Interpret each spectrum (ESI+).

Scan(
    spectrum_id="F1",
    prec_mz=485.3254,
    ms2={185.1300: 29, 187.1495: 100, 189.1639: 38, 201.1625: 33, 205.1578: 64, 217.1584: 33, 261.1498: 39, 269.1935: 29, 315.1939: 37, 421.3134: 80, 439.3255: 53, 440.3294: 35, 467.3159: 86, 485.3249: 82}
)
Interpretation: Ion formula C30H45O5+; adduct and structure open. tR 5.7 min.

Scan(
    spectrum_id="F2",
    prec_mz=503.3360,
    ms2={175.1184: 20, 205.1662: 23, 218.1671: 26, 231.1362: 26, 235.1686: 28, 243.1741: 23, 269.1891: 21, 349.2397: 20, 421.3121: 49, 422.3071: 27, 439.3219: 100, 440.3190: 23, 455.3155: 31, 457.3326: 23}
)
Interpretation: Ion formula C30H47O6+; adduct and structure open. tR 5.7 min.

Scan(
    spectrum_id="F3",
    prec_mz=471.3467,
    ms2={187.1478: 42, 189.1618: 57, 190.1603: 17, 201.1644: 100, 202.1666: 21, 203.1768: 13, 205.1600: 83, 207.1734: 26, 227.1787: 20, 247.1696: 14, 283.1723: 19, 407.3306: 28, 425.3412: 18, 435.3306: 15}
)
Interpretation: Ion formula C30H47O4+; adduct and structure open. This scan alone may not settle the call. tR 5.8 min.

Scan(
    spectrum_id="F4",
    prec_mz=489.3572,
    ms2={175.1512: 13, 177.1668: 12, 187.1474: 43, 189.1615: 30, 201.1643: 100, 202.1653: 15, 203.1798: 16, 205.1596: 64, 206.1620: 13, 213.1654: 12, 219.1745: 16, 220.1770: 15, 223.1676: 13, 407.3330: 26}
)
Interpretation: Ion formula C30H49O5+; adduct and structure open. This scan alone may not settle the call. tR 5.8 min.

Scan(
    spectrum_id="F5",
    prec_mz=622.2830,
    ms2={184.0699: 7, 240.1710: (42, "C15H23NNa+"), 243.1523: 6, 322.1781: (15, "C19H25NNaO2+"), 363.0923: (7, "C14H19O11+"), 382.1981: (23, "C21H29NNaO4+"), 442.2163: 19, 502.2421: 53, 503.2362: (9, "C23H37NO11+•"), 540.0132: 9, 562.2621: (84, "C27H41NNaO10+ loss of C2H4O2"), 563.2689: (34, "C27H42NNaO10+•"), 564.2774: 5, 622.2853: (100, "C29H45NNaO12+ (precursor)")}
)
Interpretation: Best ion formula, uncertain: C29H45NNaO12+. Estimated probability 0.54. tR 5.9 min.

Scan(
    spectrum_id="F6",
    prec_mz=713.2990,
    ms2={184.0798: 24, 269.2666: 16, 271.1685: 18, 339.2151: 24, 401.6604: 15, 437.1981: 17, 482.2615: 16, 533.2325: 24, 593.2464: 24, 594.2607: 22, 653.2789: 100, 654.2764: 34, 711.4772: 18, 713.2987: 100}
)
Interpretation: Best ion formula, uncertain: C32H50NaO16+. tR 5.9 min.

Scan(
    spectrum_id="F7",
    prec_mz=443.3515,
    ms2={191.1056: (14, "C12H15O2+"), 231.2091: 14, 239.1820: 14, 253.1534: 13, 267.1754: 22, 269.1885: (24, "C19H25O+ loss of C10H22O2"), 273.1845: (12, "C18H25O2+ loss of C11H22O"), 281.1929: 17, 285.1854: (100, "C19H25O2+ loss of C10H22O"), 286.1876: 26, 287.1995: (42, "C19H27O2+ loss of C10H20O"), 407.3325: (34, "C29H43O+ loss of 2 H2O"), 425.3396: (32, "C29H45O2+ loss of H2O"), 443.3523: (50, "C29H47O3+ (precursor)")}
)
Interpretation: Ion formula C29H47O3+; adduct and structure open. This scan alone may not settle the call. Estimated probability 0.94. tR 6.1 min.
Structure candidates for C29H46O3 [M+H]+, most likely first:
  7-dehydroporiferasterol peroxide, CCC(C=CC(C)C1CCC2C1(C)CCC1C23C=CC2(CC(O)CCC12C)OO3)C(C)C 0.14
  CC(=CC(C)C1CCC2C1(C)CCC1C23C=CC2(CC(O)CCC12C)OO3)C(C)C(C)C 0.03
  none of these 0.83

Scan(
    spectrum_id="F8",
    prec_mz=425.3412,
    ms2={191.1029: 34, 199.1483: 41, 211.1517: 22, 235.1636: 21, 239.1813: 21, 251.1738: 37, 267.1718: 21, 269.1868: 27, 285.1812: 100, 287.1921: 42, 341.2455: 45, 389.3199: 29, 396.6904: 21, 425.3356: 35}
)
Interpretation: Best ion formula, uncertain: C29H45O2+. Some main peaks are unassigned, so the spectrum may be mixed. tR 6.1 min.

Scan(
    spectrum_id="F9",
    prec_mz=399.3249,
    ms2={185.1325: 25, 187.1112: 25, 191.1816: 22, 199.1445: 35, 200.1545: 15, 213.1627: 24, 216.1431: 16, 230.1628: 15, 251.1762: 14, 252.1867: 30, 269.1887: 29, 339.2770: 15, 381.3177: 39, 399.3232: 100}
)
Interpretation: Best ion formula, uncertain: C27H43O2+. tR 6.1 min.

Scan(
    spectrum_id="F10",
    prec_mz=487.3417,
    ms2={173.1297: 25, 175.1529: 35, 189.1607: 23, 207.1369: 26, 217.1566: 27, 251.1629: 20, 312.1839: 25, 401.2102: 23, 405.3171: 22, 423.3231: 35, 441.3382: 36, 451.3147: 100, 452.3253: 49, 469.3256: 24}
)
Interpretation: Ion formula C30H47O5+; adduct and structure open. tR 6.4 min.

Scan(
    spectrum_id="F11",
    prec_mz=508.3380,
    ms2={184.0736: (100, "C5H15NO4P+"), 201.1630: (14, "C15H21+"), 236.0961: 14, 252.1480: 11, 296.2594: (13, "C18H34NO2+"), 298.2770: 18, 300.2067: 13, 308.2678: 13, 326.2733: 22, 395.2160: 12, 398.9678: 12, 414.1427: 12, 414.3245: 11, 451.2749: 11}
)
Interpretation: A weak lead: LPC 17:1, C25H50NO7P, [M+H]+. This scan alone may not settle the call. Estimated probability 0.52. tR 6.4 min.

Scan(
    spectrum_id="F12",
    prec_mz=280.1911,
    ms2={195.0874: 11, 224.1277: (100, "C12H18NO3+ loss of C4H8"), 225.1310: 11, 280.1906: (58, "C16H26NO3+ (precursor)")}
)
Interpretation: Best ion formula, uncertain: C16H26NO3+. This scan alone may not settle the call. Estimated probability 0.83. tR 6.5 min.

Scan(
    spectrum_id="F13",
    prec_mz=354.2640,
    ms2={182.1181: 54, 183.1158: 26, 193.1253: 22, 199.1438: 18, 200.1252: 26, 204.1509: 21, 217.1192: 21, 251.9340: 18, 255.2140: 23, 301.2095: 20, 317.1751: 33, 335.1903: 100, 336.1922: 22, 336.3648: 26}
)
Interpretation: Best ion formula, uncertain: C20H36NO4+. Some main peaks are unassigned, so the spectrum may be mixed. tR 6.5 min.

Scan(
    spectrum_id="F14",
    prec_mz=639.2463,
    ms2={515.2003: 15, 516.1819: (10, "C33H26NO5+ loss of C2H9N3O3"), 533.2177: 10, 545.2239: 24, 561.2109: (100, "C33H29N4O5+ loss of C2H6O3"), 562.2150: 39, 563.2112: (11, "C29H31N4O8+ loss of C6H4"), 571.1891: 9, 579.2262: 9, 589.2116: 43, 607.2177: (9, "C34H31N4O7+ loss of CH4O"), 621.2333: (77, "C35H33N4O7+ loss of H2O"), 622.2338: 37, 637.4139: 9}
)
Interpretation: Best ion formula, uncertain: C35H35N4O8+. This scan alone may not settle the call. Estimated probability 0.83. tR 6.6 min.

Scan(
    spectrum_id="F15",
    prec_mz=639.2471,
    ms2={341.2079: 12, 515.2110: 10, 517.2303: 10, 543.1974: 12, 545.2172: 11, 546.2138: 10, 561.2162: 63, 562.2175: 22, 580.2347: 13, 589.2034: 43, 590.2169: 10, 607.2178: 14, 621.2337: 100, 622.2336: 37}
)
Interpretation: Best ion formula, uncertain: C35H35N4O8+. This scan alone may not settle the call. tR 6.6 min.

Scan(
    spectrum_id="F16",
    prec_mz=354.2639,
    ms2={182.1175: (100, "C10H16NO2+ loss of C10H20O2"), 183.1002: 17, 196.1235: 9, 200.1295: 82, 201.1351: 10, 206.1259: 6, 224.1272: (11, "C12H18NO3+ loss of C8H18O"), 242.1363: 6, 294.2415: (20, "C18H32NO2+ loss of C2H4O2"), 312.2542: (59, "C18H34NO3+ loss of C2H2O"), 313.2127: 5, 313.2562: 9, 313.2999: 5, 321.0476: 5}
)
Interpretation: Best ion formula, uncertain: C20H36NO4+. This scan alone may not settle the call. Estimated probability 0.87. tR 6.6 min.

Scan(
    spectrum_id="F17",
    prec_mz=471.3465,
    ms2={189.1629: (11, "C14H21+"), 199.1473: (4, "C15H19+"), 207.1779: 3, 217.1583: (8, "C15H21O+"), 235.1669: 10, 236.1747: 3, 253.1959: (3, "C19H25+"), 271.2061: (4, "C19H27O+"), 272.2077: 2, 317.2135: 5, 407.3269: 6, 425.3406: (23, "C29H45O2+ loss of CH2O2"), 426.3450: 7, 471.3461: (100, "C30H47O4+ (precursor)")}
)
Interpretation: Ion formula C30H47O4+; adduct and structure open. This scan alone may not settle the call. Estimated probability 0.98. tR 6.7 min.
Structure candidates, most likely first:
  enoxolone, CC1(C(=O)O)CCC2(C)CCC3(C)C(=CC(=O)C4C5(C)CCC(O)C(C)(C)C5CCC43C)C2C1 as [M+H]+ 0.05
  Obtusilin, CC1CCC2(C(=O)O)CCC3(C)C(=CC(=O)C4C5(C)CCC(O)C(C)(C)C5CCC43C)C2C1C as [M+H]+ 0.05
  CC1CCC2(C(=O)O)CCC3(C)C(=CC4OCC56CCC(O)C(C)(C)C5CCC3(C)C46)C2C1C as [M+H]+ 0.03
  Asiatic Acid, CC1CCC2(C(=O)O)CCC3(C)C(=CCC4C5(C)CC(O)C(O)C(C)(CO)C5CCC43C)C2C1C as [M+H-H2O]+ 0.03
  none of these 0.84

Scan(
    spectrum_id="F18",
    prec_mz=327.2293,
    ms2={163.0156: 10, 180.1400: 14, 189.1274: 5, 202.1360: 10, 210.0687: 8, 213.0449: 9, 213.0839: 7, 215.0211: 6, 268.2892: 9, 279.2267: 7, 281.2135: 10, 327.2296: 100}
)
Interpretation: Best ion formula, uncertain: C15H36O5P+. Possibly formed in the source. tR 7.0 min.

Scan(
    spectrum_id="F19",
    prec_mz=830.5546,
    ms2={184.0730: (100, "C5H15NO4P+"), 185.0773: 14, 380.2403: 14, 473.2853: (6, "C21H46O9P+"), 478.2721: 6, 672.4151: 5, 712.4523: (6, "C38H67NO9P+ loss of C6H14O2"), 778.5749: 5, 794.5370: 5, 812.5554: 15, 813.5594: 8, 814.5334: 5, 827.9680: 7, 830.5515: (5, "C44H81NO11P+ (precursor)")}
)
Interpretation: Best ion formula, uncertain: C44H81NO11P+. Estimated probability 0.80. tR 7.0 min.

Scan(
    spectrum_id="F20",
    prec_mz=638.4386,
    ms2={184.0725: (100, "C5H15NO4P+"), 185.0725: 10, 245.1176: (9, "C15H17O3+"), 257.2379: 12, 261.0863: 9, 328.6752: 11, 507.7766: 10, 519.2618: 13, 547.2169: 13, 551.2422: 14, 575.2266: 9, 584.7590: 9, 636.3945: 10, 636.4463: 12}
)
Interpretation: A weak lead: PS O-26:0, C32H64NO9P, [M+H]+. Estimated probability 0.57. tR 7.1 min.

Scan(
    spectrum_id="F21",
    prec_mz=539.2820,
    ms2={183.1000: 24, 201.1094: (35, "C8H18NaO4+"), 225.1112: (100, "C12H17O4+"), 243.1187: 18, 269.1682: 9, 285.1334: (17, "C14H21O6+"), 367.1329: 11, 413.2972: 10, 453.4038: 10, 479.2627: 17, 480.2646: 15, 506.3170: 11, 537.3350: 12, 539.2826: (15, "C26H44NaO10+ (precursor)")}
)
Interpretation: Best ion formula, uncertain: C26H44NaO10+. This scan alone may not settle the call. Estimated probability 0.78. tR 7.1 min.

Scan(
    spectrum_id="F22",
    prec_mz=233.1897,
    ms2={172.0907: 3, 175.1112: (3, "C12H15O+ loss of C4H10"), 201.1255: 6, 202.1287: 12, 203.1420: (3, "C14H19O+ loss of C2H6"), 217.1588: (57, "C15H21O+ loss of CH4"), 218.1603: 28, 233.1895: (100, "C16H25O+ (precursor)")}
)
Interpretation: Likely formula C16H24O ([M+H]+, ion C16H25O+). This scan alone may not settle the call. Estimated probability 0.80. tR 7.2 min.

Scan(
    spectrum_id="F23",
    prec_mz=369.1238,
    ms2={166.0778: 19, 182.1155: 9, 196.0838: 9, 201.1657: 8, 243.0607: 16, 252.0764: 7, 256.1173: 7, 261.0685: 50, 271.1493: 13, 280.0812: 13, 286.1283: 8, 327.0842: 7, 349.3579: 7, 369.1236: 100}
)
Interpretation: Likely formula C21H21O4P ([M+H]+, ion C21H22O4P+). tR 7.4 min.

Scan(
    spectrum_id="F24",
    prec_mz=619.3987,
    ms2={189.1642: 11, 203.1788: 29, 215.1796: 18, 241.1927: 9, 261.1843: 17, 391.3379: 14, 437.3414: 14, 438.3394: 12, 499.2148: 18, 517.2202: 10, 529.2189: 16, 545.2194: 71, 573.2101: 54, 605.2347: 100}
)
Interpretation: Likely formula C39H54O6 ([M+H]+, ion C39H55O6+). Some main peaks are unassigned, so the spectrum may be mixed. tR 7.4 min.

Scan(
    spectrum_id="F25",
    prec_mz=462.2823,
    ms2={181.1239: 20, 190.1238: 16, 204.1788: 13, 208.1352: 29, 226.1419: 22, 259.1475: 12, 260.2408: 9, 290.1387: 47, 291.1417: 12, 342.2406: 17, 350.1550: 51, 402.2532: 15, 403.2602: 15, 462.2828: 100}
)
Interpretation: Best ion formula, uncertain: C24H41NNaO6+. This scan alone may not settle the call. tR 7.5 min.

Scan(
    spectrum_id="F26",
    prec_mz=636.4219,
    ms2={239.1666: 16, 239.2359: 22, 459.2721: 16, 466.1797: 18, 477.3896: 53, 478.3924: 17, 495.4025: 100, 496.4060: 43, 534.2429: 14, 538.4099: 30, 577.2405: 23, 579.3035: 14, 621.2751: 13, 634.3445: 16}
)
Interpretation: Best ion formula, uncertain: C32H63NO9P+. tR 7.5 min.

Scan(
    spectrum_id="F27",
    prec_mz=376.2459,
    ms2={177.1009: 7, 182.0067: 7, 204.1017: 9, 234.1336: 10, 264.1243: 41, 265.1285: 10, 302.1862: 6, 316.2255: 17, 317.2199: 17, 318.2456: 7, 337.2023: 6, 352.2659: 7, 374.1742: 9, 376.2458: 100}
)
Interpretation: Best ion formula, uncertain: C20H35NNaO4+. This scan alone may not settle the call. tR 7.5 min.

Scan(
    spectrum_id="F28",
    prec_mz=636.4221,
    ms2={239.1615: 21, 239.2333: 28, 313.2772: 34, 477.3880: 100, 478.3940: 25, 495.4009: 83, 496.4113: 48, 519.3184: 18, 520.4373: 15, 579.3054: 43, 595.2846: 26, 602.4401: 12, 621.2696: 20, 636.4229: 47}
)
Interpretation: Best ion formula, uncertain: C32H63NO9P+. tR 7.6 min.

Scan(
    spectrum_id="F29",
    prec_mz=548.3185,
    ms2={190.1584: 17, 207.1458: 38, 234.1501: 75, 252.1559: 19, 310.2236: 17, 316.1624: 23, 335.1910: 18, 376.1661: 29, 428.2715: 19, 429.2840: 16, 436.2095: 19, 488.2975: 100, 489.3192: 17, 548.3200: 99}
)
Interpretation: Best ion formula, uncertain: C28H47NNaO8+. This scan alone may not settle the call. tR 7.6 min.

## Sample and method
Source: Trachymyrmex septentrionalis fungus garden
Acquired on: maXis
Method: C18 reversed phase, ESI, maXis Q-TOF
Material: fungus garden
Extract: dichloromethane/methanol
Dataset: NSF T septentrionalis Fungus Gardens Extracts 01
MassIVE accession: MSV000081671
